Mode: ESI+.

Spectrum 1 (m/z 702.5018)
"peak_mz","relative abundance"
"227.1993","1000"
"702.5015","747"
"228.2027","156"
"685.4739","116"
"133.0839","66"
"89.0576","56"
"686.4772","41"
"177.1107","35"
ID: Likely CCCCCCCCCCCC(=O)OCCOCCOCCOCCOCCOCCOCCOCCOCCOCCOCCO or a close isomer (C34H68O13, [M+NH4]+). Class: Fatty Acyls. Estimated probability 0.76. Observed at 372 s.
Annotated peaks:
89.0576 = C4H9O2+
227.1993 = C14H27O2+
685.4739 = C34H69O13+
702.5015 = C34H72NO13+ precursor
Chance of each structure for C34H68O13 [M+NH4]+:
76% CCCCCCCCCCCC(=O)OCCOCCOCCOCCOCCOCCOCCOCCOCCOCCOCCO
24% not listed

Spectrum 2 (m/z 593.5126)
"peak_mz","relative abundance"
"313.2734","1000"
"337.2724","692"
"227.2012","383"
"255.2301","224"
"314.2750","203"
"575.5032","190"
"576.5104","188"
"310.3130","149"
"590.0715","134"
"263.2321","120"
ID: Likely formula C37H68O5 ([M+H]+, ion C37H69O5+). Class: Glycerolipids. Estimated probability 0.98. Observed at 545 s.
Annotated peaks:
227.2012 = C14H27O2+
255.2301 = C16H31O2+
313.2734 = C19H37O3+
337.2724 = C21H37O3+
575.5032 = C37H67O4+

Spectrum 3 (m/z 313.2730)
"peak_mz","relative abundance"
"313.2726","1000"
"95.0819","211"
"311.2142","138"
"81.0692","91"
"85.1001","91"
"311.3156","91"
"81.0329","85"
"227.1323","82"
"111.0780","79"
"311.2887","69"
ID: Best ion formula, uncertain: C19H37O3+. May be an in-source fragment. Observed at 547 s.

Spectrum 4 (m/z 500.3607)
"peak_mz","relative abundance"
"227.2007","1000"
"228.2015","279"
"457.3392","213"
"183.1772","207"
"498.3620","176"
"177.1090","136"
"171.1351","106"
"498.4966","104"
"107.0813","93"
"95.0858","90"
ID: By mass alone: 95.0858 C7H11+. No formula scored well. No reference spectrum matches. Observed at 525 s.

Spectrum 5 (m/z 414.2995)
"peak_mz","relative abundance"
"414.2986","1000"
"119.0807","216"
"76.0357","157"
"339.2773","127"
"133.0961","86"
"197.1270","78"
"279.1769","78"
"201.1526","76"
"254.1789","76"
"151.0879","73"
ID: Composition C26H40NO3+; not identified further. This scan alone may not settle the call. Observed at 602 s.

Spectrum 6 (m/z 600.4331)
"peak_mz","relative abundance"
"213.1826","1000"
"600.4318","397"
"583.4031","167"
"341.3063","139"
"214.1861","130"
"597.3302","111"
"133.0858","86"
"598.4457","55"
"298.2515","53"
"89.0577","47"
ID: Likely formula C29H58O11 ([M+NH4]+, ion C29H62NO11+). This scan alone may not settle the call. Estimated probability 0.89. Observed at 355 s.
Annotated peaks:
89.0577 = C4H9O2+
213.1826 = C13H25O2+
298.2515 = C21H32N+
583.4031 = C29H59O11+
600.4318 = C29H62NO11+ precursor
Chance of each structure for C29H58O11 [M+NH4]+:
15% CCCCCCCCCCC(=O)OCCOCCOCCOCCOCCOCCOCCOCCOCCO (in silico)
85% not listed

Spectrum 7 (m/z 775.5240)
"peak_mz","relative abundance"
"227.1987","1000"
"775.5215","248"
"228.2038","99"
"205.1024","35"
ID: [M+H]+ of C41H74O13; a weak lead is CCCCCCCCCCCC(=O)OCCOCCOCCOCCOCCOCCOCCOCCOCCOCCOCCOCc1ccccc1 or something close to it. Estimated probability 0.67. Observed at 396 s.
Annotated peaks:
227.1987 = C14H27O2+
775.5215 = C41H75O13+ precursor

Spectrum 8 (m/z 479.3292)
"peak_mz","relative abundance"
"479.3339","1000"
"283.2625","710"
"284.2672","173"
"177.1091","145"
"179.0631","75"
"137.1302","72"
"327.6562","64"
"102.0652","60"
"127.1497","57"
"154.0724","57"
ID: Best ion formula, uncertain: C26H48NaO6+. This ion alone may not settle the call. Estimated probability 0.66. Observed at 438 s.
Annotated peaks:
283.2625 = C18H35O2+
479.3339 = C26H48NaO6+ precursor

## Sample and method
Organism or sample type: Homo sapiens
Instrument: maXis impact HD
Sample metadata: method: reverse-phase C18 LC-MS, maXis Impact HD qTOF; extract: 90% ethanol-water; material: stool (fecal swab)
Study: American Gut Phase 1 - Metabolomics
